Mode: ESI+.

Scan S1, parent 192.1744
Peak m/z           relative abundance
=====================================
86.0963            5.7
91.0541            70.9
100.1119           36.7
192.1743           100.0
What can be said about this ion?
[M]+ of C13H22N; a weak lead is Benzyl-triethylammonium, CC[N+](CC)(CC)Cc1ccccc1 or something close to it. Class: Benzene and substituted derivatives. Confidence 0.68. RT = 125 s.
Possible structures for C13H22N [M]+ (probability): Benzyl-triethylammonium, CC[N+](CC)(CC)Cc1ccccc1, p=0.47 | not listed, p=0.53
Assigned peaks: 192.1743: C13H22N+ (precursor) | 100.1119: C6H14N+ (loss of C7H8) | 91.0541: C7H7+ | 86.0963: C5H12N+

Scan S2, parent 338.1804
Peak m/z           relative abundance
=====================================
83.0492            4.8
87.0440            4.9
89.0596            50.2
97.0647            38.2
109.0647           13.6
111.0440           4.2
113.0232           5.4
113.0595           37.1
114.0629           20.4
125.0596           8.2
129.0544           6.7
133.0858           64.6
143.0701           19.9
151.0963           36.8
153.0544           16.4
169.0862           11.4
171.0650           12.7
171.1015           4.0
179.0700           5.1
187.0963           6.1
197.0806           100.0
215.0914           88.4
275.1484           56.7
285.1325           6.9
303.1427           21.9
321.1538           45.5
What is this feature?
C14H28NO8+; most likely C14H24O8 as [M+NH4]+. No structure assigned. Confidence 0.97. RT = 129 s.
Assigned peaks: 321.1538: C14H25O8+ (loss of NH3) | 303.1427: C14H23O7+ (loss of H2O + NH3) | 285.1325: C14H21O6+ (loss of 2 H2O + NH3) | 275.1484: C13H23O6+ (loss of CH5NO2) | 187.0963: C9H15O4+ | 179.0700: C10H11O3+ | 171.1015: C9H15O3+ | 171.0650: C8H11O4+ | 169.0862: C9H13O3+ | 153.0544: C8H9O3+ | 151.0963: C6H15O4+ | 143.0701: C7H11O3+ | 133.0858: C6H13O3+ | 129.0544: C6H9O3+ | 125.0596: C7H9O2+ | 113.0595: C6H9O2+ | 113.0232: C5H5O3+ | 111.0440: C6H7O2+ | 109.0647: C7H9O+ | 97.0647: C6H9O+ | 89.0596: C4H9O2+ | 87.0440: C4H7O2+ | 83.0492: C5H7O+

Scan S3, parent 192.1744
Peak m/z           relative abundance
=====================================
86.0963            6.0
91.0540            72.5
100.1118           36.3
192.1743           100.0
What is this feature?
[M]+ of C13H22N; a weak lead is Benzyl-triethylammonium, CC[N+](CC)(CC)Cc1ccccc1 or something close to it. Confidence 0.68. RT = 131 s.
Possible structures for C13H22N [M]+ (probability): Benzyl-triethylammonium, CC[N+](CC)(CC)Cc1ccccc1, p=0.47 | not listed, p=0.53
Assigned peaks: 192.1743: C13H22N+ (precursor) | 100.1118: C6H14N+ (loss of C7H8) | 91.0540: C7H7+ | 86.0963: C5H12N+

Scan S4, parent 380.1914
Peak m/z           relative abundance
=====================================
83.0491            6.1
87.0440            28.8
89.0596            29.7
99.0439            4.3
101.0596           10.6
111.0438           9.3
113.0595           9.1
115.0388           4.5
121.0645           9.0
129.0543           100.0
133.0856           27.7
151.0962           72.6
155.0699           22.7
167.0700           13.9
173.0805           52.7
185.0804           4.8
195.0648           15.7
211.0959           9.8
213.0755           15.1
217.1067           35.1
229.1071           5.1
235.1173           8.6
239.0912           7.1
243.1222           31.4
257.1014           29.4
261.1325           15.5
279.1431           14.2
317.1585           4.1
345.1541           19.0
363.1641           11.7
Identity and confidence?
C16H30NO9+; most likely C16H26O9 as [M+NH4]+. No structure assigned. A better scan would help confirm this. Confidence 0.72. RT = 134 s.
Assigned peaks: 363.1641: C16H27O9+ (loss of NH3) | 345.1541: C16H25O8+ (loss of H2O + NH3) | 317.1585: C15H25O7+ (loss of CH5NO2) | 279.1431: C12H23O7+ | 261.1325: C12H21O6+ | 243.1222: C12H19O5+ | 235.1173: C10H19O6+ | 229.1071: C11H17O5+ | 217.1067: C10H17O5+ | 195.0648: C10H11O4+ | 185.0804: C9H13O4+ | 173.0805: C8H13O4+ | 167.0700: C9H11O3+ | 155.0699: C8H11O3+ | 151.0962: C6H15O4+ | 133.0856: C6H13O3+ | 129.0543: C6H9O3+ | 121.0645: C8H9O+ | 115.0388: C5H7O3+ | 113.0595: C6H9O2+ | 111.0438: C6H7O2+ | 101.0596: C5H9O2+ | 99.0439: C5H7O2+ | 89.0596: C4H9O2+ | 87.0440: C4H7O2+ | 83.0491: C5H7O+

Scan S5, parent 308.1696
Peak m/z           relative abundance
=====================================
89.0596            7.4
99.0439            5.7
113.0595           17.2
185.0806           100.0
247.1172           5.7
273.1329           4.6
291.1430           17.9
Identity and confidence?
Composition C13H26NO7+; not identified further. A better scan would help confirm this. Some main peaks are unassigned, so the spectrum may be mixed. RT = 135 s

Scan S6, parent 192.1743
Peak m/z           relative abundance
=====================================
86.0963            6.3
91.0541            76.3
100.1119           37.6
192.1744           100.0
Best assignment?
[M]+ of C13H22N; a weak lead is Benzyl-triethylammonium, CC[N+](CC)(CC)Cc1ccccc1 or something close to it. Class: Benzene and substituted derivatives. Confidence 0.68. RT = 137 s.
Possible structures for C13H22N [M]+ (probability): Benzyl-triethylammonium, CC[N+](CC)(CC)Cc1ccccc1, p=0.47 | not listed, p=0.53
Assigned peaks: 192.1744: C13H22N+ (precursor) | 100.1119: C6H14N+ (loss of C7H8) | 91.0541: C7H7+ | 86.0963: C5H12N+

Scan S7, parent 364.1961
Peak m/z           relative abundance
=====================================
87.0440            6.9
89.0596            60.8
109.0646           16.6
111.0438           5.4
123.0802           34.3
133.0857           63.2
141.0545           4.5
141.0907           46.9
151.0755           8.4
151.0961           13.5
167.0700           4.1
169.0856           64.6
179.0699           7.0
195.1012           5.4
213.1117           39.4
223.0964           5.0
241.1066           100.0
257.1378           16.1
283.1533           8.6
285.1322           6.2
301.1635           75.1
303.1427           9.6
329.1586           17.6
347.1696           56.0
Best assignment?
C16H30NO8+; most likely C16H26O8 as [M+NH4]+. No structure assigned. Confidence 0.79. RT = 138 s.
Assigned peaks: 347.1696: C16H27O8+ (loss of NH3) | 329.1586: C16H25O7+ (loss of H2O + NH3) | 303.1427: C14H23O7+ (loss of C2H7NO) | 301.1635: C15H25O6+ (loss of CH5NO2) | 285.1322: C14H21O6+ (loss of C2H9NO2) | 283.1533: C15H23O5+ (loss of CH7NO3) | 257.1378: C13H21O5+ | 213.1117: C11H17O4+ | 195.1012: C11H15O3+ | 179.0699: C10H11O3+ | 169.0856: C9H13O3+ | 167.0700: C9H11O3+ | 151.0961: C6H15O4+ | 151.0755: C9H11O2+ | 141.0907: C8H13O2+ | 141.0545: C7H9O3+ | 133.0857: C6H13O3+ | 123.0802: C8H11O+ | 111.0438: C6H7O2+ | 109.0646: C7H9O+ | 89.0596: C4H9O2+ | 87.0440: C4H7O2+

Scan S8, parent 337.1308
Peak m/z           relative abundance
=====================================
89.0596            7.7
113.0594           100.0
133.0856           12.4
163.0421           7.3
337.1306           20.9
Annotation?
Small ions: 133.0856 C6H13O3+, 113.0594 C6H9O2+, 89.0596 C4H9O2+. Tentative formulas, best first: C14H25O7S+ (score 0.38, explains 88%). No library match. RT = 139 s

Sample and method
Sample origin: Homo sapiens
Instrument: Q Exactive
Study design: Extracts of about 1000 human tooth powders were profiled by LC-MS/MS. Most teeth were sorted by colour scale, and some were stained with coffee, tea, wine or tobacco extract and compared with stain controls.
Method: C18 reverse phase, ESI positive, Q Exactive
Extract: methanol-water (1:1)
Material: tooth powder
Clinical group: no disease reported
Project: phase2 1000 teeth
Accession: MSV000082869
